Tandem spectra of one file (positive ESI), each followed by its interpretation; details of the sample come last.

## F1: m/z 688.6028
over 50%	688.5975 [C42H83KNO3+ (precursor)]
10 to 50%	633.5809
up to 10%	133.0843,303.2343,339.2895 [C21H39O3+],367.3340 [C27H43+],369.3407,370.3549,459.2657,503.3014,606.5561 [C37H77KNO2+ (loss of C5H6O)],650.6442,668.5670,668.6205,668.6588,686.4052
A weak lead: Cer 42:1;O2, C42H83NO3, [M+K]+. Another ion of the same compound would help confirm this. (p = 0.69). tR 9.0 min.

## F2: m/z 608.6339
over 50%	608.6336 [C40H82NO2+ (precursor)]
10 to 50%	268.2991 [C18H38N+],529.4605,590.6208 [C40H80NO+ (loss of H2O)]
up to 10%	219.1744,235.1695,281.2573,286.3109 [C18H40NO+],340.3560 [C22H46NO+],413.2636,487.4478,512.3539,529.3768,529.5638,573.5813,591.3609,591.5759,591.6167
Ion C40H82NO2+, likely [M+H]+ of C40H81NO2; structure open. (p = 0.94). tR 9.0 min.
Candidates for C40H81NO2 [M+H]+, with the chance of each: N-[(2S,3R)-3-hydroxyoctadecan-2-yl]docosanamide, CCCCCCCCCCCCCCCCCCCCCC(=O)NC(C)C(O)CCCCCCCCCCCCCCC (19%) | CCCCCCCCCCCCCCCCCCCCCC(=O)NC(CO)CCCCCCCCCCCCCCCC (in silico) (4%) | something else (77%)

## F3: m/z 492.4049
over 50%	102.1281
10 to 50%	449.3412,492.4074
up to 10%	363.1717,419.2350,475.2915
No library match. Ranked ion formulas (unconfirmed): C30H54NO4+ 0.55. The first would be C30H53NO4 as [M+H]+. Fragments with one fitting formula: 102.1281 C6H16N+. tR 9.1 min.

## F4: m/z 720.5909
over 50%	369.3514 [C27H45+],720.5908 [C47H78NO4+ (precursor)]
10 to 50%	579.5345 [C37H71O4+ (loss of C10H7N)],678.6755,696.5930,696.6847
up to 10%	161.1316,317.2119,335.2215 [C20H31O4+],581.5443,685.5546,685.6056,686.6406,703.5632 [C47H75O4+ (loss of NH3)]
[M+NH4]+ of C47H74O4, probably CCCCCC(O)C=CC1C(=O)C=CC1CC=CCCCC(=O)OC1CCC2(C)C(=CCC3C2CCC2(C)C(C(C)CCCC(C)C)CCC32)C1. (p = 0.73). tR 9.1 min.
Candidates for C47H74O4 [M+NH4]+, with the chance of each: CCCCCC(O)C=CC1C(=O)C=CC1CC=CCCCC(=O)OC1CCC2(C)C(=CCC3C2CCC2(C)C(C(C)CCCC(C)C)CCC32)C1 (73%) | something else (27%)

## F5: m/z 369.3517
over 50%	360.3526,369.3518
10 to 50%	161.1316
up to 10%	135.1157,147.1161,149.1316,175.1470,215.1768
Ion formula C27H45+; adduct and structure open. tR 9.3 min.

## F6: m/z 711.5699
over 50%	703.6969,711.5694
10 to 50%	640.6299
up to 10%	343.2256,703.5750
Best ion formula, uncertain: C47H76NaO3+. A better scan would help confirm this. Some main peaks are unassigned, so the spectrum may be mixed. tR 9.3 min.

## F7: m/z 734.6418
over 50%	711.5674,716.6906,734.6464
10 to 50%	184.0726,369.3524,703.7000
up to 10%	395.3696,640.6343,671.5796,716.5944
Ion formula C49H84NO3+; adduct and structure open. A better scan would help confirm this. Some main peaks are unassigned, so the spectrum may be mixed. tR 9.3 min.

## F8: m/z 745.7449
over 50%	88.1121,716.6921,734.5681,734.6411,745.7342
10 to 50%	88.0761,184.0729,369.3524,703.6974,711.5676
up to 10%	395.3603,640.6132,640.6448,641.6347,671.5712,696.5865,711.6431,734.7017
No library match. No confident formula. Mass differences fit C3H6 to 703.6974. Fragments with one fitting formula: 88.1121 C5H14N+, 88.0761 C4H10NO+. tR 9.3 min.

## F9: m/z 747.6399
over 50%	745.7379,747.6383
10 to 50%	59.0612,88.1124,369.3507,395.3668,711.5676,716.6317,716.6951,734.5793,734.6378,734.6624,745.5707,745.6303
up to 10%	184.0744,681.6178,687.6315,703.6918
Best ion formula, uncertain: C49H83N2O3+. Another ion of the same compound would help confirm this. tR 9.3 min.

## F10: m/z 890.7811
over 50%	855.7448 [C55H99O6+ (loss of H2O + NH3)],890.7813 [C55H104NO7+ (precursor)]
10 to 50%	573.4878 [C37H65O4+],575.5038 [C37H67O4+],577.5168 [C37H69O4+],599.5038,601.5190 [C39H69O4+],873.7521 [C55H101O7+ (loss of NH3)]
up to 10%	261.2220 [C18H29O+],603.5334 [C39H71O4+],829.7278 [C53H97O6+ (loss of C2H7NO)],837.7335 [C55H97O5+ (loss of 2 H2O + NH3)],864.7610 [C53H102NO7+ (loss of C2H2)]
Best ion formula, uncertain: C55H104NO7+. tR 9.3 min.

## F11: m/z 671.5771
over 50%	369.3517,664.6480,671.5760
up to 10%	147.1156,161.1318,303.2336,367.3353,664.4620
Ion formula C47H75O2+; adduct and structure open. tR 9.3 min.

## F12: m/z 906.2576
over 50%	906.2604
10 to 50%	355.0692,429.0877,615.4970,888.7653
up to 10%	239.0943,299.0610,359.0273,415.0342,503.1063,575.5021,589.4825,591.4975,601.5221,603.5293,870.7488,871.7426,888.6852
Likely siloxane background ion. A better scan would help confirm this. (p = 0.93). tR 9.4 min.

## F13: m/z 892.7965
over 50%	575.5034 [C37H67O4+],577.5186 [C37H69O4+],601.5192,857.7595 [C55H101O6+ (loss of H2O + NH3)],892.7964 [C55H106NO7+ (precursor)]
10 to 50%	858.7323,875.7692 [C55H103O7+ (loss of NH3)]
up to 10%	599.5040,603.5334 [C39H71O4+],619.5293 [C39H71O5+],839.7482 [C55H99O5+ (loss of 2 H2O + NH3)]
Ion formula C55H106NO7+; adduct and structure open. (p = 0.99). tR 9.4 min.

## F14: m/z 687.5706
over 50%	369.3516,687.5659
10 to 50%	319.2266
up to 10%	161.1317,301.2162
Likely inorganic or metal-containing ion. A better scan would help confirm this. (p = 0.78). tR 9.5 min.

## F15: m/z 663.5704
over 50%	369.3513 [C27H45+]
10 to 50%	277.2153 [C18H29O2+],295.2260 [C18H31O3+],329.2144,515.4122,663.5692 [C45H75O3+ (precursor)]
up to 10%	143.0152,147.1156 [C11H15+],149.0236 [C8H5O3+],161.1319,203.1766,391.2796,532.3959,532.4460,551.3257,607.3857
Ion C45H75O3+, likely [M+H]+ of C45H74O3; structure open. Class: Steroids and steroid derivatives. (p = 0.93). tR 9.5 min.

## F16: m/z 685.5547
over 50%	369.3527 [C27H45+],685.5530 [C45H74NaO3+ (precursor)]
10 to 50%	295.2267 [C18H31O3+],317.2085,515.4107,663.5696
up to 10%	217.1957,277.2175 [C18H29O2+],287.2714,368.3395,370.3587,429.3713,495.2655,551.3333,607.3863,663.4438,663.5294,663.6159
Ion C45H74NaO3+, likely [M+Na]+ of C45H74O3; structure open. (p = 0.79). tR 9.6 min.

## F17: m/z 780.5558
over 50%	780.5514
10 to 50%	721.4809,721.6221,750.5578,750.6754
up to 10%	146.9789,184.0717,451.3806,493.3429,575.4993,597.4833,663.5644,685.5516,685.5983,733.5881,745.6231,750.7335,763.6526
Best ion formula, uncertain: C44H79NO8P+. tR 9.6 min.

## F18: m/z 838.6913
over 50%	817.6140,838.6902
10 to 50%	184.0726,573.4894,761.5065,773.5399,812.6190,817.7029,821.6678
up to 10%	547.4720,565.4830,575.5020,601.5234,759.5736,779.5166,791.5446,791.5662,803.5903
Best ion formula, uncertain: C53H92NO6+. tR 9.6 min.

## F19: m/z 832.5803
over 50%	806.5665,832.5801 [C46H84NNaO8P+ (precursor)]
10 to 50%	184.0728
up to 10%	623.5012,649.5182,773.5130 [C43H75NaO8P+ (loss of C3H9N)],806.7041
Ion C46H84NNaO8P+, likely [M+Na]+ of C46H84NO8P; structure open. (p = 0.85). tR 9.6 min.

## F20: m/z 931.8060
over 50%	890.7249,931.8088 [C57H107N2O7+ (precursor)]
10 to 50%	569.4592,591.4974,617.5143 [C39H69O5+],873.7518 [C55H101O7+ (loss of C2H6N2)],890.7736 [C55H104NO7+ (loss of C2H3N)]
up to 10%	59.0617,545.4553,573.4904 [C37H65O4+],575.5051 [C37H67O4+],577.5166,593.4523 [C34H61N2O6+],593.5094,603.5365 [C39H71O4+],623.4991 [C36H67N2O6+],855.7358,873.7109
Best ion formula, uncertain: C57H107N2O7+. Another ion of the same compound would help confirm this. (p = 0.70). tR 9.7 min.

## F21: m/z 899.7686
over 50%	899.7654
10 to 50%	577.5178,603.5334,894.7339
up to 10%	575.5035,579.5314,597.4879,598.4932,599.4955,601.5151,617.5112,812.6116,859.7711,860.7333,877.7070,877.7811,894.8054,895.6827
Best ion formula, uncertain: C57H103O7+. tR 9.7 min.

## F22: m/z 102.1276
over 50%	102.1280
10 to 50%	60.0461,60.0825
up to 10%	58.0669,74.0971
Best ion formula, uncertain: C6H16N+. tR 9.7 min.

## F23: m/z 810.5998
over 50%	810.6018 [C46H85NO8P+ (precursor)]
10 to 50%	184.0726 [C5H15NO4P+],790.6903
up to 10%	413.2634 [C19H42O7P+],491.4104 [C31H55O4+],493.4225 [C31H57O4+],517.4257 [C33H57O4+],519.4434 [C33H59O4+],547.4704 [C35H63O4+],573.4840 [C37H65O4+],575.5029 [C37H67O4+],601.5206 [C39H69O4+],603.5347 [C39H71O4+],627.5290,751.5270,790.5598,790.6315
Best ion formula, uncertain: C46H85NO8P+. (p = 0.62). tR 9.7 min.

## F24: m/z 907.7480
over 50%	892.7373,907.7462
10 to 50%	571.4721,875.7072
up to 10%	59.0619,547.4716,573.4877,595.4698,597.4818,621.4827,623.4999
Best ion formula, uncertain: C57H99N2O6+. Another ion of the same compound would help confirm this. tR 9.8 min.

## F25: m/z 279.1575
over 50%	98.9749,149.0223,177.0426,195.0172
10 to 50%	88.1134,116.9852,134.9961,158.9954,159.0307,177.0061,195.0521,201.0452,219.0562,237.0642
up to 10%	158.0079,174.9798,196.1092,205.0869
Ion C16H23O4+, likely [M+H]+ of C16H22O4; structure open. Some main peaks are unassigned, so the spectrum may be mixed. tR 9.8 min.

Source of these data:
Sample origin: Mus musculus
Sample metadata: treatment: maternal Western high-fat diet, no BPA; material: plasma; time: 10 months
Study: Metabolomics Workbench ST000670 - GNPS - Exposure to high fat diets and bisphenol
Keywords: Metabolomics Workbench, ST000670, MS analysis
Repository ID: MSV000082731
